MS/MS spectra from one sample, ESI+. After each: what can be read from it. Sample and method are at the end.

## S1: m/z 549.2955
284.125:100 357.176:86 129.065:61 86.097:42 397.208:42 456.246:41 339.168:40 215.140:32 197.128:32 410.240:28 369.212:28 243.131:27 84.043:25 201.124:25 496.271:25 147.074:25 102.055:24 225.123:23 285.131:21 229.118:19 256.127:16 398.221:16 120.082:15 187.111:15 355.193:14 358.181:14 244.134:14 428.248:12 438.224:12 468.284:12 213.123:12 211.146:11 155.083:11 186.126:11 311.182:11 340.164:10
Low-mass fragments fit 129.065 C5H9N2O2+, 102.055 C4H8NO2+, 86.097 C5H12N+. No confident formula. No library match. Retention 157 s.

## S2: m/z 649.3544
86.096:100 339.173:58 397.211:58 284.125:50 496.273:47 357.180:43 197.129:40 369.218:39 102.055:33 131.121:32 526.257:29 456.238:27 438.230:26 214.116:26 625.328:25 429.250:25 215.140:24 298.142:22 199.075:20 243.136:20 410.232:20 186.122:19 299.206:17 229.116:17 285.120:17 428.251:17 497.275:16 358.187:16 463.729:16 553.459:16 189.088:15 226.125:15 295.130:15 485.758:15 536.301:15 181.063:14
Low-mass fragments fit 102.055 C4H8NO2+, 86.096 C5H12N+. No confident formula. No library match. Retention 186 s.

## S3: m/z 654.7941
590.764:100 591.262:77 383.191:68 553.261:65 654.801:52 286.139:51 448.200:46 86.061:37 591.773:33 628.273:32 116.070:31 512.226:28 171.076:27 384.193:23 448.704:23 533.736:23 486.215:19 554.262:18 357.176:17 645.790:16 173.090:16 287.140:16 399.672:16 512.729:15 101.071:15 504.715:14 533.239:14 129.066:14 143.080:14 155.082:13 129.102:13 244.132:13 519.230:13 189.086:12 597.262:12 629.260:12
Low-mass fragments fit 171.076 C7H11N2O3+, 116.070 C5H10NO2+, 101.071 C4H9N2O+, 86.061 C4H8NO+. No confident formula. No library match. Retention 134 s.

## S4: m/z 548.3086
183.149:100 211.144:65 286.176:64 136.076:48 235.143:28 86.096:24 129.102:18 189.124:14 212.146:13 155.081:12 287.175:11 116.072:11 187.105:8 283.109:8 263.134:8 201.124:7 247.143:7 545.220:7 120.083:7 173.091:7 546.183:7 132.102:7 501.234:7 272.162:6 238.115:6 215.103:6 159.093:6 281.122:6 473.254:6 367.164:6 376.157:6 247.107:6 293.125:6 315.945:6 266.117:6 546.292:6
Ion formula probably C27H42N5O7+. Estimated probability 0.59. Retention 150 s.
Assigned peaks: 293.125 C13H17N4O4+ | 287.175 C17H23N2O2+ | 286.176 C13H24N3O4+ | 283.109 C16H15N2O3+ | 266.117 C17H16NO2+ | 263.134 C9H19N4O5+ | 247.143 C14H19N2O2+ | 247.107 C13H15N2O3+ | 238.115 C6H16N5O5+ | 215.103 C9H15N2O4+ | 211.144 C11H19N2O2+ | 201.124 C9H17N2O3+ | 189.124 C8H17N2O3+ | 183.149 C10H19N2O+ | 173.091 C7H13N2O3+ | 155.081 C7H11N2O2+ | 136.076 C8H10NO+ | 132.102 C6H14NO2+ | 129.102 C6H13N2O+ | 86.096 C5H12N+

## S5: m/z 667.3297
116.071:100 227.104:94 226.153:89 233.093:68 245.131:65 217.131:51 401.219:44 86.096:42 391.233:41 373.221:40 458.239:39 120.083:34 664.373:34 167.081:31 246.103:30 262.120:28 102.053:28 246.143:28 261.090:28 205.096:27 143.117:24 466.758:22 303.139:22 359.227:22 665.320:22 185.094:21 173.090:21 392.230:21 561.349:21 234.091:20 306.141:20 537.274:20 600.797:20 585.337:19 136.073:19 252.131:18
Low-mass fragments fit 116.071 C5H10NO2+, 86.096 C5H12N+. No confident formula. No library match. Retention 159 s.

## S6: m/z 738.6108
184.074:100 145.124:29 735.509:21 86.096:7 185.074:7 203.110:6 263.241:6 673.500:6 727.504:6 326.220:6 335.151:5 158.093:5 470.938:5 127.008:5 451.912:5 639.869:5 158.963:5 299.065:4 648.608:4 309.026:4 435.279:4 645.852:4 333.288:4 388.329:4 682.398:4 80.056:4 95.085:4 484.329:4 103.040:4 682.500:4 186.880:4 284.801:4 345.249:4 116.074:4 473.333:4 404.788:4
Tentatively the lipid SM 34:0;O3 (C39H81N2O7P, [M+NH4]+). Estimated probability 0.56. Retention 416 s.
Assigned peaks: 648.608 C38H83NO4P+ (loss of CH2N2O3) | 333.288 C21H37N2O+ | 184.074 C5H15NO4P+ | 158.093 C6H12N3O2+ | 103.040 C4H7O3+ | 95.085 C7H11+ | 86.096 C5H12N+

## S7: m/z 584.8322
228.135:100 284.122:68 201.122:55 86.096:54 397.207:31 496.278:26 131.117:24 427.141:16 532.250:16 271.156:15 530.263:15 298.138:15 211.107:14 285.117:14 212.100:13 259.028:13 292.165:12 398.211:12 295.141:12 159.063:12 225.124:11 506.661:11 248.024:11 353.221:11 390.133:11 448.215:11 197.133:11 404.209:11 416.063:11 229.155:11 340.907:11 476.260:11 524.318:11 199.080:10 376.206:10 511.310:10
Low-mass fragments fit 86.096 C5H12N+. No confident formula. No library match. Retention 183 s.

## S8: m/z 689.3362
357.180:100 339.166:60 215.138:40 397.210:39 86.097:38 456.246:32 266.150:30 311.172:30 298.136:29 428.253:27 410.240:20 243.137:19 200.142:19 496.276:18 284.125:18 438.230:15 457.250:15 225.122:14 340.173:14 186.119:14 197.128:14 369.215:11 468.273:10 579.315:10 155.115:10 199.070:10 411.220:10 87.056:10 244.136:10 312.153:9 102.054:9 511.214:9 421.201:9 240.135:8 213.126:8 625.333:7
Low-mass fragments fit 102.054 C4H8NO2+, 87.056 C3H7N2O+, 86.097 C5H12N+. No confident formula. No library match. Retention 169 s.

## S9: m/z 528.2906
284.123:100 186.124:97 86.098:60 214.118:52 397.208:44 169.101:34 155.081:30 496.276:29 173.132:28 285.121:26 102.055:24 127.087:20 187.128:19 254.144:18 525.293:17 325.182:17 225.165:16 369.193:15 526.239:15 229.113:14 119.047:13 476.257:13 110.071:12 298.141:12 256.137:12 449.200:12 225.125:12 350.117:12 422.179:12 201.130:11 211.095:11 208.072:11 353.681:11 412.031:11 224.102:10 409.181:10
Low-mass fragments fit 169.101 C13H13+, 110.071 C5H8N3+, 102.055 C4H8NO2+. No confident formula. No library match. Retention 163 s.

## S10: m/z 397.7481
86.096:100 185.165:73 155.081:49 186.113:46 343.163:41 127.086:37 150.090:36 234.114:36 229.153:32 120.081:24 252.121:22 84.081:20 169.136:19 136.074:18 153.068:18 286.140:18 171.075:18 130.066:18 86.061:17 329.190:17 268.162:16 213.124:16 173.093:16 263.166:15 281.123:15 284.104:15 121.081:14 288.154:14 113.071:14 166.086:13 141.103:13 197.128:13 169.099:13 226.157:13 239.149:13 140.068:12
Low-mass fragments fit 141.103 C7H13N2O+, 130.066 C9H8N+, 120.081 C8H10N+, 113.071 C5H9N2O+, 86.096 C5H12N+, 86.061 C4H8NO+, 84.081 C5H10N+. No confident formula. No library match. Retention 143 s.

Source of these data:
Source: Parabacteroides goldsteinii
Acquired on: maXis
Method: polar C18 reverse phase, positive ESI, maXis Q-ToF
Medium: fecal culture medium with bile salts
Material: bacterial culture
Time: 72 h anaerobic incubation
Extract: methanol
Strain: Parabacteroides goldsteinii CC87F
Dataset: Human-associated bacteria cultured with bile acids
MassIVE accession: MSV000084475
